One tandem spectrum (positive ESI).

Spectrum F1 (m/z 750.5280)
575.5037:100[C37H67O4+] 576.5070:30 467.3766:24 313.2734:21[C19H37O3+] 635.4655:18[C34H68O8P+] 239.2375:16[C16H31O+] 120.9684:15[C2H2O4P+] 109.1027:13 184.0730:11[C5H15NO4P+] 653.4797:10 278.1143:10[C11H21NO5P+] 147.1178:9[C11H15+] 591.5007:9[C37H67O5+] 282.2758:8 508.4049:8 577.5266:8 135.1173:8[C10H15+] 245.2273:8[C18H29+] 314.2746:8 507.4091:8 263.2339:8 619.4749:8 592.4950:7[C36H66NO5+] 163.1498:7 137.0949:7 565.3880:7[C29H58O8P+] 525.3522:7 609.5049:7[C37H70O4P+] 180.1389:6[C11H18NO+] 125.0943:6 159.1169:6[C12H15+] 352.1531:6 334.1432:6 620.4664:6[C33H67NO7P+] 137.1286:6 479.3922:6
Result: Composition C39H77NO10P+; not identified further. This scan alone may not settle the call. Confidence 0.93. RT 8.6 min.

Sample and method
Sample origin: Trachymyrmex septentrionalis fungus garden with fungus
Instrument: maXis
Sample: material: fungus garden; method: C18 reverse phase, ESI positive, maXis Q-TOF; strain: JKS1884; extract: dichloromethane-methanol 2:1
Study: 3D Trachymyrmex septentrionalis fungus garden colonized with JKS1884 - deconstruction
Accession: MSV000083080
